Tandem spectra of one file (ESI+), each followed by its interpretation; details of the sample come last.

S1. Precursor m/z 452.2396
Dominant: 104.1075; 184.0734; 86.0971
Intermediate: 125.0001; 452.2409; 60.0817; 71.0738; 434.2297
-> Likely formula C20H38NO8P ([M+H]+, ion C20H39NO8P+). Likely class: Glycerophospholipids. Collision energy 27.5.
Peak assignments: 452.2409 precursor | 434.2297 C20H37NO7P+ (H2O lost) | 184.0734 C5H15NO4P+ | 125.0001 C2H6O4P+ | 104.1075 C5H14NO+ | 86.0971 C5H12N+ | 60.0817 C3H10N+

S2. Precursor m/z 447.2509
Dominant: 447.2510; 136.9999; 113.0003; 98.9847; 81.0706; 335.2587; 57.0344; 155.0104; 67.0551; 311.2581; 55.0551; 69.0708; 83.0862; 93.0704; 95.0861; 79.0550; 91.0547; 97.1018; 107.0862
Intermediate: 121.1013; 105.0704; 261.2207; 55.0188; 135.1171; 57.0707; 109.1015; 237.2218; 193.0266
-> A weak lead: LPG 16:1, C22H43O9P, [M+H-2H2O]+. Collision energy 27.5.
Peak assignments: 447.2510 precursor | 335.2587 C21H35O3+ (CH5O4P lost) | 311.2581 C19H35O3+ (C3H5O4P lost) | 261.2207 C18H29O+ (C4H11O6P lost) | 237.2218 C16H29O+ | 193.0266 C6H10O5P+ | 155.0104 C3H8O5P+ | 136.9999 C3H6O4P+ | 135.1171 C10H15+ | 121.1013 C9H13+ | 113.0003 CH6O4P+ | 109.1015 C8H13+ | 107.0862 C8H11+ | 105.0704 C8H9+ | 98.9847 H4O4P+ | 97.1018 C7H13+ | 95.0861 C7H11+ | 93.0704 C7H9+ | 91.0547 C7H7+ | 83.0862 C6H11+ | 81.0706 C6H9+ | 79.0550 C6H7+ | 69.0708 C5H9+ | 67.0551 C5H7+ | 57.0707 C4H9+ | 57.0344 C3H5O+ | 55.0551 C4H7+ | 55.0188 C3H3O+

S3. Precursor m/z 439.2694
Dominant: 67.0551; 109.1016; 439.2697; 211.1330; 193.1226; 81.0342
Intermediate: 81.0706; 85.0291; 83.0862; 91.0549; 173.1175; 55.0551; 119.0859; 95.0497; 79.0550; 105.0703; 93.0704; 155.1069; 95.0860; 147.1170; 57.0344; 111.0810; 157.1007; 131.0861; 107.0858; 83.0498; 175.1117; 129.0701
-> Likely formula C24H38O7 ([M+H]+, ion C24H39O7+). Collision energy 27.5.
Peak assignments: 439.2697 precursor | 211.1330 C12H19O3+ | 193.1226 C12H17O2+ | 175.1117 C12H15O+ | 173.1175 C9H17O3+ | 157.1007 C12H13+ | 155.1069 C9H15O2+ | 147.1170 C11H15+ | 131.0861 C10H11+ | 129.0701 C10H9+ | 119.0859 C9H11+ | 111.0810 C7H11O+ | 109.1016 C8H13+ | 107.0858 C8H11+ | 105.0703 C8H9+ | 95.0860 C7H11+ | 95.0497 C6H7O+ | 93.0704 C7H9+ | 91.0549 C7H7+ | 85.0291 C4H5O2+ | 83.0862 C6H11+ | 83.0498 C5H7O+ | 81.0706 C6H9+ | 81.0342 C5H5O+ | 79.0550 C6H7+ | 67.0551 C5H7+ | 57.0344 C3H5O+ | 55.0551 C4H7+

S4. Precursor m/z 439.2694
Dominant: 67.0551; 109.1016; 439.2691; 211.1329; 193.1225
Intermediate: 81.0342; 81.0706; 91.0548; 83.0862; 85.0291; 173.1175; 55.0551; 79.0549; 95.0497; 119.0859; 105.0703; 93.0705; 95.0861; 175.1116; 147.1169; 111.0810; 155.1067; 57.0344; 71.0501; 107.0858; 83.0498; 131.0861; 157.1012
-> Likely formula C24H38O7 ([M+H]+, ion C24H39O7+). Collision energy 27.5.
Peak assignments: 439.2691 precursor | 211.1329 C12H19O3+ | 193.1225 C12H17O2+ | 175.1116 C12H15O+ | 173.1175 C9H17O3+ | 157.1012 C12H13+ | 155.1067 C9H15O2+ | 147.1169 C11H15+ | 131.0861 C10H11+ | 119.0859 C9H11+ | 111.0810 C7H11O+ | 109.1016 C8H13+ | 107.0858 C8H11+ | 105.0703 C8H9+ | 95.0861 C7H11+ | 95.0497 C6H7O+ | 93.0705 C7H9+ | 91.0548 C7H7+ | 85.0291 C4H5O2+ | 83.0862 C6H11+ | 83.0498 C5H7O+ | 81.0706 C6H9+ | 81.0342 C5H5O+ | 79.0549 C6H7+ | 71.0501 C4H7O+ | 67.0551 C5H7+ | 57.0344 C3H5O+ | 55.0551 C4H7+

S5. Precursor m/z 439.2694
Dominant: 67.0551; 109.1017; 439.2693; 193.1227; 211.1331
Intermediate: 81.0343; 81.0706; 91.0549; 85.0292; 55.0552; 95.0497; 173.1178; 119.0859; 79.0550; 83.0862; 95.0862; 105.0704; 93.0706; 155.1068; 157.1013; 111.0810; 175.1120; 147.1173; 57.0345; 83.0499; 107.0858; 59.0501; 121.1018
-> Likely formula C24H38O7 ([M+H]+, ion C24H39O7+). Collision energy 27.5.
Peak assignments: 439.2693 precursor | 211.1331 C12H19O3+ | 193.1227 C12H17O2+ | 175.1120 C12H15O+ | 173.1178 C9H17O3+ | 157.1013 C12H13+ | 155.1068 C9H15O2+ | 147.1173 C11H15+ | 121.1018 C9H13+ | 119.0859 C9H11+ | 111.0810 C7H11O+ | 109.1017 C8H13+ | 107.0858 C8H11+ | 105.0704 C8H9+ | 95.0862 C7H11+ | 95.0497 C6H7O+ | 93.0706 C7H9+ | 91.0549 C7H7+ | 85.0292 C4H5O2+ | 83.0862 C6H11+ | 83.0499 C5H7O+ | 81.0706 C6H9+ | 81.0343 C5H5O+ | 79.0550 C6H7+ | 67.0551 C5H7+ | 59.0501 C3H7O+ | 57.0345 C3H5O+ | 55.0552 C4H7+

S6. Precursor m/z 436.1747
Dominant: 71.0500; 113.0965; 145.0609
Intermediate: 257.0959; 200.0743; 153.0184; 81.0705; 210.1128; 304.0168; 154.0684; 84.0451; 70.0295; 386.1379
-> Low-mass fragments fit 145.0609 C5H9N2O3+, 113.0965 C7H13O+, 84.0451 C4H6NO+, 81.0705 C6H9+. Collision energy 27.5.

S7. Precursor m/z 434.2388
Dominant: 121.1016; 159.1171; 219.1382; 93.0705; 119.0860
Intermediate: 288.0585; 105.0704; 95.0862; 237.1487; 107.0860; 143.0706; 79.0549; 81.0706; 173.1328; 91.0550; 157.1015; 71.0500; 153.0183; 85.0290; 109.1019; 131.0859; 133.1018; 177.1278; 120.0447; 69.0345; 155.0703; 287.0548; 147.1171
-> Likely formula C20H32O9 ([M+NH4]+, ion C20H36NO9+). Collision energy 27.5.
Peak assignments: 237.1487 C14H21O3+ (C6H15NO6 lost) | 219.1382 C14H19O2+ | 177.1278 C12H17O+ | 173.1328 C13H17+ | 159.1171 C12H15+ | 157.1015 C12H13+ | 155.0703 C8H11O3+ | 153.0183 C7H5O4+ | 147.1171 C11H15+ | 143.0706 C7H11O3+ | 133.1018 C10H13+ | 131.0859 C10H11+ | 121.1016 C9H13+ | 119.0860 C9H11+ | 109.1019 C8H13+ | 107.0860 C8H11+ | 105.0704 C8H9+ | 95.0862 C7H11+ | 93.0705 C7H9+ | 91.0550 C7H7+ | 85.0290 C4H5O2+ | 81.0706 C6H9+ | 79.0549 C6H7+ | 71.0500 C4H7O+ | 69.0345 C4H5O+

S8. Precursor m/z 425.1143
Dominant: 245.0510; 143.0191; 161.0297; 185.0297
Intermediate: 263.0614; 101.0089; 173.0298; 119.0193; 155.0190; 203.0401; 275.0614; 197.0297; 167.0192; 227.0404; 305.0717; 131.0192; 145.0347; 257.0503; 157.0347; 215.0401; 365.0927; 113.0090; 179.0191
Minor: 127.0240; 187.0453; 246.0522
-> Precursor loses C6H10O5 to 263.0614, C6H12O6 to 245.0510, C12H20O10 to 101.0089. Candidate ion formulas, none certain: C20H22N2NaO5S+ (95% of fragment height). Collision energy 27.5.

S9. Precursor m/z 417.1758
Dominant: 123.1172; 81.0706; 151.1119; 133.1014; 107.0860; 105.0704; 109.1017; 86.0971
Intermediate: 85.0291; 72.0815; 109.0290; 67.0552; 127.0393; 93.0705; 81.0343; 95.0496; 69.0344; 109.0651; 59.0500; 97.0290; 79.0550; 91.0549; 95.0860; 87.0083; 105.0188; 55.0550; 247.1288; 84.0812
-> Precursor loses C12H20O10 to 93.0705. Low-mass fragments fit 151.1119 C10H15O+, 133.1014 C10H13+, 127.0393 C6H7O3+, 123.1172 C9H15+, 109.1017 C8H13+, 109.0651 C7H9O+, 109.0290 C6H5O2+, 107.0860 C8H11+, 105.0704 C8H9+, 105.0188 C3H5O4+, 97.0290 C5H5O2+, 95.0860 C7H11+, 95.0496 C6H7O+, 93.0705 C7H9+, 91.0549 C7H7+, 87.0083 C3H3O3+, 86.0971 C5H12N+, 84.0812 C5H10N+. Collision energy 27.5.

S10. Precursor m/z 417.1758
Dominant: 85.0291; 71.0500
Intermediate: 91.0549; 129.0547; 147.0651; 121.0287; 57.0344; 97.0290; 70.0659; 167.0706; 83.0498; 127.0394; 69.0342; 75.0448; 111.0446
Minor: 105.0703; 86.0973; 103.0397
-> [M+H]+ of C19H28O10; a weak lead is CC1OC(OC2C(OCc3ccccc3)OC(CO)C(O)C2O)C(O)C(O)C1O or something close to it. Likely class: Organooxygen compounds. Collision energy 27.5.
Peak assignments: 167.0706 C9H11O3+ | 147.0651 C6H11O4+ | 129.0547 C6H9O3+ | 127.0394 C6H7O3+ | 121.0287 C7H5O2+ | 111.0446 C6H7O2+ | 105.0703 C8H9+ | 103.0397 C4H7O3+ | 97.0290 C5H5O2+ | 91.0549 C7H7+ | 85.0291 C4H5O2+ | 83.0498 C5H7O+ | 75.0448 C3H7O2+ | 71.0500 C4H7O+ | 69.0342 C4H5O+ | 57.0344 C3H5O+

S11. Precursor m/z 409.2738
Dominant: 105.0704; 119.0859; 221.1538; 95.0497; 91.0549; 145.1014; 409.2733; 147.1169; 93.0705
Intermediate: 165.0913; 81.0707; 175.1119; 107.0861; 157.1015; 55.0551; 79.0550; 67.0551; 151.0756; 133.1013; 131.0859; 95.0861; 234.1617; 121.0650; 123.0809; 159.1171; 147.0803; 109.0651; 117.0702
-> Likely formula C27H36O3 ([M+H]+, ion C27H37O3+). Collision energy 27.5.
Ranked candidates for C27H36O3 [M+H]+: 0.23 Apo-10'-violaxanthal, CC(C=CC=O)=CC=CC=C(C)C=CC=C(C)C=CC12OC1(C)CC(O)CC2(C)C | 0.05 CC(C=CC=O)=CC=CC=C(C)C=CC=C(C)C1C=C2C(C)(C)CC(O)CC2(C)O1 (in silico) | 0.03 CC(=O)CCCC(C)(C)C(=O)C=CC(C)=CC=CC(C)=CC=CC=C(C)C=CC=O | 0.69 other
Peak assignments: 409.2733 precursor | 234.1617 C15H22O2+• | 221.1538 C14H21O2+ (C13H16O lost) | 175.1119 C12H15O+ | 165.0913 C10H13O2+ | 159.1171 C12H15+ | 157.1015 C12H13+ | 151.0756 C9H11O2+ | 147.1169 C11H15+ | 147.0803 C10H11O+ | 145.1014 C11H13+ | 133.1013 C10H13+ | 131.0859 C10H11+ | 123.0809 C8H11O+ | 121.0650 C8H9O+ | 119.0859 C9H11+ | 117.0702 C9H9+ | 109.0651 C7H9O+ | 107.0861 C8H11+ | 105.0704 C8H9+ | 95.0861 C7H11+ | 95.0497 C6H7O+ | 93.0705 C7H9+ | 91.0549 C7H7+ | 81.0707 C6H9+ | 79.0550 C6H7+ | 67.0551 C5H7+ | 55.0551 C4H7+

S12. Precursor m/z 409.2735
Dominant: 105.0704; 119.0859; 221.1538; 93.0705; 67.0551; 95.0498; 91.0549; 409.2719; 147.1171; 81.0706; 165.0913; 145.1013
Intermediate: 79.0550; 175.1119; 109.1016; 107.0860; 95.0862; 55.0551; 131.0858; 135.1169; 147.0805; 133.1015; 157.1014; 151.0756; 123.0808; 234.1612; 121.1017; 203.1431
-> Likely formula C27H36O3 ([M+H]+, ion C27H37O3+). Collision energy 27.5.
Ranked candidates for C27H36O3 [M+H]+: 0.23 Apo-10'-violaxanthal, CC(C=CC=O)=CC=CC=C(C)C=CC=C(C)C=CC12OC1(C)CC(O)CC2(C)C | 0.05 CC(C=CC=O)=CC=CC=C(C)C=CC=C(C)C1C=C2C(C)(C)CC(O)CC2(C)O1 (in silico) | 0.03 CC(=O)CCCC(C)(C)C(=O)C=CC(C)=CC=CC(C)=CC=CC=C(C)C=CC=O | 0.69 other
Peak assignments: 409.2719 precursor | 234.1612 C15H22O2+• | 221.1538 C14H21O2+ (C13H16O lost) | 203.1431 C14H19O+ | 175.1119 C12H15O+ | 165.0913 C10H13O2+ | 157.1014 C12H13+ | 151.0756 C9H11O2+ | 147.1171 C11H15+ | 147.0805 C10H11O+ | 145.1013 C11H13+ | 135.1169 C10H15+ | 133.1015 C10H13+ | 131.0858 C10H11+ | 123.0808 C8H11O+ | 121.1017 C9H13+ | 119.0859 C9H11+ | 109.1016 C8H13+ | 107.0860 C8H11+ | 105.0704 C8H9+ | 95.0862 C7H11+ | 95.0498 C6H7O+ | 93.0705 C7H9+ | 91.0549 C7H7+ | 81.0706 C6H9+ | 79.0550 C6H7+ | 67.0551 C5H7+ | 55.0551 C4H7+

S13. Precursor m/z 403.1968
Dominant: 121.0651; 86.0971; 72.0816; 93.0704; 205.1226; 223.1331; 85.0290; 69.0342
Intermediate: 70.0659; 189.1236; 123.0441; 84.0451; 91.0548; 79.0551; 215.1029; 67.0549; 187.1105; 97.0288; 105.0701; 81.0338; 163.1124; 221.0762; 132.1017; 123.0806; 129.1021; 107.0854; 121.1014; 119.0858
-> Precursor loses C6H12O6 to 223.1331. Low-mass fragments fit 163.1124 C11H15O+, 132.1017 C6H14NO2+, 129.1021 C6H13N2O+, 123.0806 C8H11O+, 123.0441 C7H7O2+, 121.1014 C9H13+, 121.0651 C8H9O+, 119.0858 C9H11+, 107.0854 C8H11+, 105.0701 C8H9+, 97.0288 C5H5O2+, 93.0704 C7H9+, 91.0548 C7H7+, 86.0971 C5H12N+, 85.0290 C4H5O2+, 81.0338 C5H5O+. Collision energy 27.5.

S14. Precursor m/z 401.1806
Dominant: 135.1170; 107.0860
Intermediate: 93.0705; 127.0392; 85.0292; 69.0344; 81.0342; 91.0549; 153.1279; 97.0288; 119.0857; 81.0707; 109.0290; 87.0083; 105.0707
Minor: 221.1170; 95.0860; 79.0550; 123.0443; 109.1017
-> Likely formula C19H28O9 ([M+H]+, ion C19H29O9+). Collision energy 27.5.
Peak assignments: 221.1170 C13H17O3+ (C6H12O6 lost) | 153.1279 C10H17O+ | 135.1170 C10H15+ | 127.0392 C6H7O3+ | 123.0443 C7H7O2+ | 119.0857 C9H11+ | 109.1017 C8H13+ | 109.0290 C6H5O2+ | 107.0860 C8H11+ | 105.0707 C8H9+ | 97.0288 C5H5O2+ | 95.0860 C7H11+ | 93.0705 C7H9+ | 91.0549 C7H7+ | 87.0083 C3H3O3+ | 85.0292 C4H5O2+ | 81.0707 C6H9+ | 81.0342 C5H5O+ | 79.0550 C6H7+ | 69.0344 C4H5O+

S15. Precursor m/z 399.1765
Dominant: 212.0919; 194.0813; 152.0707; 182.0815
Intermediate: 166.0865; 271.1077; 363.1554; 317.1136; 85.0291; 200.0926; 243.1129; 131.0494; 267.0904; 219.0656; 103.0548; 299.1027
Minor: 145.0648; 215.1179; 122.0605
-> Ion formula probably C18H27N2O8+. Collision energy 27.5.
Peak assignments: 363.1554 C18H23N2O6+ (2 H2O lost) | 317.1136 C16H17N2O5+ (C2H10O3 lost) | 299.1027 C16H15N2O4+ (C2H12O4 lost) | 271.1077 C15H15N2O3+ (C3H12O5 lost) | 219.0656 C12H11O4+ (C6H16N2O4 lost) | 215.1179 C13H15N2O+ (C5H12O7 lost) | 212.0919 C10H14NO4+ (C8H13NO4 lost) | 200.0926 C9H14NO4+ (C9H13NO4 lost) | 194.0813 C10H12NO3+ | 182.0815 C9H12NO3+ | 166.0865 C9H12NO2+ | 152.0707 C8H10NO2+ | 145.0648 C10H9O+ | 131.0494 C9H7O+ | 122.0605 C7H8NO+ | 103.0548 C8H7+ | 85.0291 C4H5O2+

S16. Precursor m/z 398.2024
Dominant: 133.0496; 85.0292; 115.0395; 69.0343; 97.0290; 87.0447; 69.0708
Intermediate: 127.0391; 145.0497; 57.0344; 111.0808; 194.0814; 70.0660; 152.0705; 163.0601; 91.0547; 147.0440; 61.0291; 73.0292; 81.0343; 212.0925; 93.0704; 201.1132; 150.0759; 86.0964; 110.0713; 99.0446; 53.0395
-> [M+NH4]+ of C16H28O10; a weak lead is 3-Methyl-3-butenyl apiosyl-(1->6)-glucoside, C=C(C)CCOC1OC(COC2OCC(O)(CO)C2O)C(O)C(O)C1O or something close to it. Collision energy 27.5.
Ranked candidates for C16H28O10 [M+NH4]+: 0.10 3-Methyl-3-butenyl apiosyl-(1->6)-glucoside, C=C(C)CCOC1OC(COC2OCC(O)(CO)C2O)C(O)C(O)C1O | 0.90 other
Peak assignments: 212.0925 C10H14NO4+ (C6H18O6 lost) | 201.1132 C10H17O4+ (C6H15NO6 lost) | 194.0814 C10H12NO3+ | 163.0601 C6H11O5+ | 152.0705 C8H10NO2+ | 150.0759 C5H12NO4+ | 147.0440 C9H7O2+ | 145.0497 C6H9O4+ | 133.0496 C5H9O4+ | 127.0391 C6H7O3+ | 115.0395 C5H7O3+ | 111.0808 C7H11O+ | 99.0446 C5H7O2+ | 97.0290 C5H5O2+ | 93.0704 C7H9+ | 91.0547 C7H7+ | 87.0447 C4H7O2+ | 85.0292 C4H5O2+ | 81.0343 C5H5O+ | 73.0292 C3H5O2+ | 69.0708 C5H9+ | 69.0343 C4H5O+ | 61.0291 C2H5O2+ | 57.0344 C3H5O+ | 53.0395 C4H5+

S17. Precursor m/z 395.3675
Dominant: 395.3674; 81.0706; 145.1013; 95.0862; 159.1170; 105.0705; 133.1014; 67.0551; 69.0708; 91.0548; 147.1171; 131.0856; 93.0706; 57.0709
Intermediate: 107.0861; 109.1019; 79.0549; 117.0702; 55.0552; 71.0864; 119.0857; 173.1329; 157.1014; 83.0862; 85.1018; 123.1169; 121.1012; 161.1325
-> Likely formula C29H50O2 ([M+H-2H2O]+, ion C29H47+). Likely class: Steroids and steroid derivatives. Collision energy 27.5.
Peak assignments: 395.3674 precursor | 173.1329 C13H17+ | 161.1325 C12H17+ | 159.1170 C12H15+ | 157.1014 C12H13+ | 147.1171 C11H15+ | 145.1013 C11H13+ | 133.1014 C10H13+ | 131.0856 C10H11+ | 123.1169 C9H15+ | 121.1012 C9H13+ | 119.0857 C9H11+ | 117.0702 C9H9+ | 109.1019 C8H13+ | 107.0861 C8H11+ | 105.0705 C8H9+ | 95.0862 C7H11+ | 93.0706 C7H9+ | 91.0548 C7H7+ | 85.1018 C6H13+ | 83.0862 C6H11+ | 81.0706 C6H9+ | 79.0549 C6H7+ | 71.0864 C5H11+ | 69.0708 C5H9+ | 67.0551 C5H7+ | 57.0709 C4H9+ | 55.0552 C4H7+

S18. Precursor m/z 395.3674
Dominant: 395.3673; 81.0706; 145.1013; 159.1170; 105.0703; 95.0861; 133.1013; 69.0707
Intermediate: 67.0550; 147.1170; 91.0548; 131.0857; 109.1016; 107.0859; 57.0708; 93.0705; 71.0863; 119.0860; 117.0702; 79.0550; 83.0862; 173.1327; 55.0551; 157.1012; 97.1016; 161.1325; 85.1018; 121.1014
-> Likely formula C29H50O2 ([M+H-2H2O]+, ion C29H47+). Likely class: Steroids and steroid derivatives. Collision energy 27.5.
Peak assignments: 395.3673 precursor | 173.1327 C13H17+ | 161.1325 C12H17+ | 159.1170 C12H15+ | 157.1012 C12H13+ | 147.1170 C11H15+ | 145.1013 C11H13+ | 133.1013 C10H13+ | 131.0857 C10H11+ | 121.1014 C9H13+ | 119.0860 C9H11+ | 117.0702 C9H9+ | 109.1016 C8H13+ | 107.0859 C8H11+ | 105.0703 C8H9+ | 97.1016 C7H13+ | 95.0861 C7H11+ | 93.0705 C7H9+ | 91.0548 C7H7+ | 85.1018 C6H13+ | 83.0862 C6H11+ | 81.0706 C6H9+ | 79.0550 C6H7+ | 71.0863 C5H11+ | 69.0707 C5H9+ | 67.0550 C5H7+ | 57.0708 C4H9+ | 55.0551 C4H7+

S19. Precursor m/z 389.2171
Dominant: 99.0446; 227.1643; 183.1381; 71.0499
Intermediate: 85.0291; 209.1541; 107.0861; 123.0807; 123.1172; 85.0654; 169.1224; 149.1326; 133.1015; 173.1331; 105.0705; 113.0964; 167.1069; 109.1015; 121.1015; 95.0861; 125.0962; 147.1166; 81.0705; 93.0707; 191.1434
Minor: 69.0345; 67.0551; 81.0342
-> Likely formula C19H32O8 ([M+H]+, ion C19H33O8+). Collision energy 27.5.
Peak assignments: 227.1643 C13H23O3+ (C6H10O5 lost) | 209.1541 C13H21O2+ (C6H12O6 lost) | 191.1434 C13H19O+ (C6H14O7 lost) | 183.1381 C11H19O2+ | 173.1331 C13H17+ | 169.1224 C10H17O2+ | 167.1069 C10H15O2+ | 149.1326 C11H17+ | 147.1166 C11H15+ | 133.1015 C10H13+ | 125.0962 C8H13O+ | 123.1172 C9H15+ | 123.0807 C8H11O+ | 121.1015 C9H13+ | 113.0964 C7H13O+ | 109.1015 C8H13+ | 107.0861 C8H11+ | 105.0705 C8H9+ | 99.0446 C5H7O2+ | 95.0861 C7H11+ | 93.0707 C7H9+ | 85.0654 C5H9O+ | 85.0291 C4H5O2+ | 81.0705 C6H9+ | 81.0342 C5H5O+ | 71.0499 C4H7O+ | 69.0345 C4H5O+ | 67.0551 C5H7+

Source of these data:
Source given for the study: Toxicodendron succedaneum
Mass spectrometer: Q Exactive
Dataset: Reference metabolome of Toxicodendron succedaneum, several tissues, redundant spectra removed
